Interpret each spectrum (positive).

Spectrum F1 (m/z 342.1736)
strong (>30%): 85.0284 [C4H5O2+] 199.0785 [C10H15O2S+] 342.1733 [C17H28NO4S+ precursor]
medium (5-30%): 181.0680 [C10H13OS+] 283.0992 [C14H19O4S+]
weak (<5%): 60.0812 [C3H10N+] 71.0858 86.0317 129.0004 144.1018 155.0888 200.0817 284.1024
Interpretation: Best ion formula, uncertain: C17H28NO4S+. A better scan would help confirm this. Observed at 259 s.

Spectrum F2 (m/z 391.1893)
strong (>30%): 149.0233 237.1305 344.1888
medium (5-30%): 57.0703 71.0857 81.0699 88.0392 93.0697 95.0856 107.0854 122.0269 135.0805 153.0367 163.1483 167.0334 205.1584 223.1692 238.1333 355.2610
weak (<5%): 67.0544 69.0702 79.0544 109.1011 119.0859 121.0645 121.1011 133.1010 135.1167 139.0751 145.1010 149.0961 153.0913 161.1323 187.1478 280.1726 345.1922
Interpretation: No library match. Tentative formulas, best first: C17H31N2O6S+ (score 0.49, explains 93%). Fragments with one fitting formula: 163.1483 C12H19+, 135.0805 C9H11O+, 107.0854 C8H11+, 95.0856 C7H11+, 93.0697 C7H9+, 88.0392 C3H6NO2+, 81.0699 C6H9+, 71.0857 C5H11+, 57.0703 C4H9+. Observed at 259 s.

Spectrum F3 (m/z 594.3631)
strong (>30%): 126.0547 [C6H8NO2+] 138.0547 [C7H8NO2+] 168.0654 [C8H10NO3+] 186.0760 [C8H12NO4+] 204.0867 [C8H14NO5+]
medium (5-30%): 81.0701 [C6H9+] 84.0446 [C4H6NO+] 107.0856 [C8H11+] 144.0654 [C6H10NO3+] 145.1013 [C11H13+] 147.1163 [C11H15+] 161.1320 [C12H17+] 180.1018 [C10H14NO2+] 345.1809 355.2629 [C24H35O2+] 470.2647
weak (<5%): 83.0855 [C6H11+] 91.0547 93.0697 [C7H9+] 95.0856 119.0852 131.0854 133.1012 [C10H13+] 135.1161 159.1168 [C12H15+] 168.7988 199.1487 205.0889 213.1621 281.2255 290.7228 299.2003 344.1752 373.2725 [C24H37O3+] 467.7358 470.6893
Interpretation: Likely formula C32H51NO9 ([M+H]+, ion C32H52NO9+). Class: Steroids and steroid derivatives. A better scan would help confirm this. Observed at 260 s.
Possible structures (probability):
0.31 CC(=O)NC1C(OC2C=C3CC(O)CCC3(C)C3CCC4(C)C(C(C)CCC(=O)O)CCC4C23)OC(CO)C(O)C1O as [M+H]+
0.07 CC(=O)NC1C(OC2CCC3(C)C(C2)C(O)C(O)C2C4CCC(C(C)CCC(=O)O)C4(C)CCC23)OC(CO)C(O)C1O as [M+H-H2O]+
0.62 not listed

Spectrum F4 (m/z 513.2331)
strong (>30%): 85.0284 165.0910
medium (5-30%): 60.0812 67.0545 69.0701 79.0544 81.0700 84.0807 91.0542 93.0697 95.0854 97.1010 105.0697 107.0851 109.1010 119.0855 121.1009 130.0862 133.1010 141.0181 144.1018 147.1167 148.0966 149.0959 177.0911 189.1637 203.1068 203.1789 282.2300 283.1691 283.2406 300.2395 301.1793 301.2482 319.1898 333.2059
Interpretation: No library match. Formula: undetermined. Fragments with one fitting formula: 149.0959 C10H13O+, 148.0966 C6H14NO3+, 147.1167 C11H15+, 144.1018 C7H14NO2+, 133.1010 C10H13+, 130.0862 C6H12NO2+, 121.1009 C9H13+, 119.0855 C9H11+, 109.1010 C8H13+, 107.0851 C8H11+, 105.0697 C8H9+, 97.1010 C7H13+, 95.0854 C7H11+, 93.0697 C7H9+, 91.0542 C7H7+, 85.0284 C4H5O2+, 84.0807 C5H10N+, 81.0700 C6H9+, 79.0544 C6H7+, 69.0701 C5H9+, 67.0545 C5H7+, 60.0812 C3H10N+. Often a marker: 85.0284 (the acylcarnitine marker); isomers are possible. Observed at 260 s.

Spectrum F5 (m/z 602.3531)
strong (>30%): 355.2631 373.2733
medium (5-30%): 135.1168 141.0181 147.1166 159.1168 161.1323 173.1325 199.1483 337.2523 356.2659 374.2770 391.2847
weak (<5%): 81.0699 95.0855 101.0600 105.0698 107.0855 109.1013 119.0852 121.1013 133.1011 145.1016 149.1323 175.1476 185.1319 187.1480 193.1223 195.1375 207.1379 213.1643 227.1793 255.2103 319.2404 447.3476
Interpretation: Ion formula C30H52NO11+; adduct and structure open. Observed at 261 s.

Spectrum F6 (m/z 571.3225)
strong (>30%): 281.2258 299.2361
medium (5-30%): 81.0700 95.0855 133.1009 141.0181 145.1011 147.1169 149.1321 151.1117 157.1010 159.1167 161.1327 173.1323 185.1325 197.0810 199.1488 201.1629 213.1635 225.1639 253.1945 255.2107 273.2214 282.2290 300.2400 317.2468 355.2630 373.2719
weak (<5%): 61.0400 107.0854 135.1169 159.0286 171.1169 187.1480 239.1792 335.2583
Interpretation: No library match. Tentative formulas, best first: C28H47N2O10+ (score 0.39, explains 100%). Fragments with one fitting formula: 173.1323 C13H17+, 161.1327 C12H17+, 159.1167 C12H15+, 157.1010 C12H13+, 151.1117 C10H15O+, 149.1321 C11H17+, 147.1169 C11H15+, 145.1011 C11H13+, 133.1009 C10H13+, 95.0855 C7H11+, 81.0700 C6H9+. Observed at 261 s.

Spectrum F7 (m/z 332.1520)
strong (>30%): 122.0269 [C3H8NO2S+] 164.0376 [C5H10NO3S+]
medium (5-30%): 76.0217 [C2H6NS+] 81.0700 [C6H9+] 107.0854 [C8H11+] 109.1012 [C8H13+] 118.0321 [C4H8NOS+] 133.1010 [C10H13+] 146.0269 [C5H8NO2S+]
weak (<5%): 67.0545 69.0702 91.0541 93.0698 95.0854 105.0005 105.0700 130.0497 151.1119 [C10H15O+]
Interpretation: Likely formula C15H25NO5S ([M+H]+, ion C15H26NO5S+). Class: Carboxylic acids and derivatives. Observed at 261 s.

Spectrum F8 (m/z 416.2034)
strong (>30%): 239.1617 [C12H24NaO3+] 416.2027 [C21H31NNaO6+ precursor]
medium (5-30%): 81.0701 [C6H9+] 93.0698 [C7H9+] 95.0854 [C7H11+] 105.0696 [C8H9+] 109.1011 [C8H13+] 114.0659 119.0853 [C9H11+] 240.1650 292.1170 [C15H18NO5+] 398.1926 [C21H29NNaO5+]
weak (<5%): 55.0546 67.0546 [C5H7+] 68.9082 69.0701 83.0854 [C6H11+] 85.0649 107.0858 131.0854 135.1167 147.1164 [C11H15+] 159.1168 161.1329 [C12H17+] 177.1639 179.1094 187.1481 [C14H19+] 199.0207 [C6H8NaO6+] 221.1523 279.2094 337.4129 370.3812 414.2433
Interpretation: Likely formula C21H31NO6 ([M+Na]+, ion C21H31NNaO6+). Another ion of the same compound would help confirm this. Observed at 261 s.

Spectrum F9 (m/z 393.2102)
strong (>30%): 69.0701 [C5H9+] 111.1168 [C8H15+] 129.1272 [C8H17O+] 149.0235 [C8H5O3+]
medium (5-30%): 57.0703 [C4H9+] 71.0857 [C5H11+] 73.0650 [C4H9O+] 81.0701 [C6H9+] 85.0285 [C4H5O2+] 85.1012 [C6H13+] 89.0597 [C4H9O2+] 95.0853 [C7H11+] 105.0696 [C8H9+] 109.1013 [C8H13+] 123.1167 [C9H15+] 135.1169 [C10H15+] 141.0182 [C6H5O4+] 150.0268 163.1481 [C12H19+] 165.0907 [C10H13O2+] 199.1695 [C12H23O2+]
weak (<5%): 59.0495 67.0545 [C5H7+] 83.0856 [C6H11+] 91.9294 93.0696 [C7H9+] 97.1012 107.0854 [C8H11+] 130.1302 159.0291 161.1319 177.1267 195.1385 283.1682 356.2676 376.2130
Interpretation: Best ion formula, uncertain: C18H33O9+. Observed at 262 s.

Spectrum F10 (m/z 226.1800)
strong (>30%): 81.0699 [C6H9+] 84.9597 144.9921 163.0026 163.1481 [C12H19+] 180.1745 [C12H22N+] 226.1801 [C13H24NO2+ precursor]
medium (5-30%): 55.0547 [C4H7+] 57.0704 [C4H9+] 67.0544 [C5H7+] 69.0702 [C5H9+] 83.0855 [C6H11+] 86.0602 [C4H8NO+] 86.0965 [C5H12N+] 93.0699 [C7H9+] 95.0854 [C7H11+] 97.0646 [C6H9O+] 97.1013 [C7H13+] 98.9866 100.0755 [C5H10NO+] 100.1119 [C6H14N+] 102.9702 107.0855 [C8H11+] 109.1012 [C8H13+] 114.0662 116.9971 121.1010 [C9H13+] 131.0853 [C10H11+] 135.0076 135.1167 [C10H15+] 142.1588 [C9H20N+] 167.0700 173.1324 [C13H17+] 181.0129 181.1585 [C12H21O+] 198.1846 [C12H24NO+]
Interpretation: Ion formula C13H24NO2+; adduct and structure open. Another ion of the same compound would help confirm this. Observed at 262 s.

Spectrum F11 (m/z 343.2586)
strong (>30%): 85.0285 [C4H5O2+] 162.1125 [C7H16NO3+]
medium (5-30%): 57.0703 [C4H9+] 60.0813 [C3H10N+] 61.0401 67.0545 [C5H7+] 71.0859 [C5H11+] 81.0700 [C6H9+] 93.0700 [C7H9+] 95.0856 [C7H11+] 107.0854 [C8H11+] 119.0854 [C9H11+] 121.1011 [C9H13+] 123.1170 [C9H15+] 145.1013 [C11H13+] 147.1171 [C11H15+] 182.1539 [C11H20NO+] 271.1693 284.1858 [C15H26NO4+] 343.2632
weak (<5%): 55.0548 57.0339 [C3H5O+] 69.0701 79.0542 [C6H7+] 105.0699 [C8H9+] 109.0650 109.1010 [C8H13+] 123.0801 131.0855 [C10H11+] 133.1009 159.1164 [C12H15+] 161.1326 [C12H17+] 173.1318 [C13H17+] 219.1740 [C15H23O+] 261.1866 289.1775
Interpretation: Best ion formula, uncertain: C18H35N2O4+. Observed at 263 s.

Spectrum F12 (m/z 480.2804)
strong (>30%): 67.0545 [C5H7+] 69.0701 [C5H9+] 81.0700 [C6H9+] 95.0854 [C7H11+] 109.1011 [C8H13+] 121.1011 [C9H13+] 123.1167 [C9H15+] 135.1166 [C10H15+] 189.1636 [C14H21+] 205.1951 [C15H25+] 207.1745 [C14H23O+] 233.1899 [C16H25O+] 251.2002 [C16H27O2+] 269.2101 [C16H29O3+]
medium (5-30%): 61.0400 83.0856 [C6H11+] 93.0699 [C7H9+] 97.0649 [C6H9O+] 97.1012 [C7H13+] 107.0855 [C8H11+] 119.0856 [C9H11+] 123.0553 133.1012 [C10H13+] 137.0963 [C9H13O+] 141.0178 [C6H5O4+] 143.0702 [C7H11O3+] 149.1326 [C11H17+] 161.0809 [C7H13O4+] 163.1116 [C11H15O+] 165.0906 [C10H13O2+] 175.0962 [C8H15O4+] 208.1779 215.1797 [C16H23+] 225.1846 [C14H25O2+] 330.2066 [C20H28NO3+] 347.2332
Interpretation: Best ion formula, uncertain: C22H42NO10+. A better scan would help confirm this. Observed at 264 s.

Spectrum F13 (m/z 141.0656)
strong (>30%): 89.0183 98.0236 [C4H4NO2+]
medium (5-30%): 56.9652 61.0400 77.0129 [C4HN2+] 86.0181 95.0603 [C5H7N2+] 98.9865 107.0289 116.9970 124.0757 135.0076 141.0657 [C6H9N2O2+ precursor]
weak (<5%): 68.0077 113.9635
Interpretation: Likely formula C6H8N2O2 ([M+H]+, ion C6H9N2O2+). Observed at 264 s.

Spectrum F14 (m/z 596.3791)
strong (>30%): 126.0549 [C6H8NO2+] 138.0549 [C7H8NO2+] 168.0655 [C8H10NO3+] 186.0760 [C8H12NO4+] 204.0866 [C8H14NO5+]
medium (5-30%): 84.0444 [C4H6NO+] 144.0655 [C6H10NO3+]
weak (<5%): 95.0856 96.0443 98.0600 [C5H8NO+] 121.1012 135.1168 139.0583 147.1167 161.1325 180.1017 [C10H14NO2+] 205.0901 222.0972 357.2789 [C24H37O2+]
Interpretation: [M+H]+ of C32H53NO9; a weak lead is CC(=O)NC1C(OC2CC3C4CCC(C(C)CCC(=O)O)C4(C)CCC3C3(C)CCC(O)CC23)OC(CO)C(O)C1O or something close to it. Class: Steroids and steroid derivatives. Observed at 264 s.
Possible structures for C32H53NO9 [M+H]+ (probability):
0.11 CC(=O)NC1C(OC2CC3C4CCC(C(C)CCC(=O)O)C4(C)CCC3C3(C)CCC(O)CC23)OC(CO)C(O)C1O
0.08 CC(=O)NC1C(OC2CCC3(C)C(C2)CC(O)C2C3CCC3(C)C(C(C)CCC(=O)O)CCC23)OC(CO)C(O)C1O
0.05 CC(=O)NC1C(OC2CC3CC(O)CCC3(C)C3CCC4(C)C(C(C)CCC(=O)O)CCC4C23)OC(CO)C(O)C1O
0.05 CC(=O)NC1C(OC2CCC3(C)C(CCC4C3CC(O)C3(C)C(C(C)CCC(=O)O)CCC43)C2)OC(CO)C(O)C1O
0.04 CC(=O)NC1C(OC2CCC3(C)C(C2)C(O)CC2C4CCC(C(C)CCC(=O)O)C4(C)CCC23)OC(CO)C(O)C1O
0.67 not listed

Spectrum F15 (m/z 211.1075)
strong (>30%): 211.1076 [C10H15N2O3+ precursor]
medium (5-30%): 70.0654 [C4H8N+] 86.0601 [C4H8NO+] 98.0600 [C5H8NO+] 114.0549 [C5H8NO2+]
weak (<5%): 68.0497 83.0491 95.0854 111.0438 [C6H7O2+] 133.1008 147.1168 151.1118 152.0707 164.0820 165.1024 167.1179 168.9465 194.0928
Interpretation: [M+H]+ of C10H14N2O3; a weak lead is Cyclic-Pro-hyp, O=C1C2CC(O)CN2C(=O)C2CCCN12 or something close to it. Class: Carboxylic acids and derivatives. Observed at 265 s.
Possible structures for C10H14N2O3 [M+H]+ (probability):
0.61 Cyclic-Pro-hyp, O=C1C2CC(O)CN2C(=O)C2CCCN12
0.39 not listed

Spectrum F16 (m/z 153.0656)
strong (>30%): 153.0658 [C7H9N2O2+ precursor]
weak (<5%): 56.9653 61.0400 68.0077 69.0338 [C4H5O+] 71.0493 [C4H7O+] 77.0129 [C4HN2+] 82.0651 [C5H8N+] 86.0180 89.0231 92.0493 [C6H6N+] 93.0698 96.0807 100.0199 100.0284 107.0165 107.0490 107.0854 108.0443 [C6H6NO+] 108.0806 110.0599 [C6H8NO+] 122.0236 [C6H4NO2+] 125.0708 [C6H9N2O+] 126.0550 [C6H8NO2+] 135.0551 [C7H7N2O+] 136.0394 [C7H6NO2+] 136.0758
Interpretation: [M+H]+ of C7H8N2O2, probably N1-Methyl-2-pyridone-5-carboxamide, Cn1cc(C(N)=O)ccc1=O. Observed at 265 s.
Possible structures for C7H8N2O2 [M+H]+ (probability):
0.85 N1-Methyl-2-pyridone-5-carboxamide, Cn1cc(C(N)=O)ccc1=O
0.15 not listed

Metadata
Organism or sample type: Homo sapiens
Acquired on: Q Exactive
Method: C18 RP-UHPLC, positive mode, Q Exactive
Material: urine
Data set: IIN - Seed Urine Data
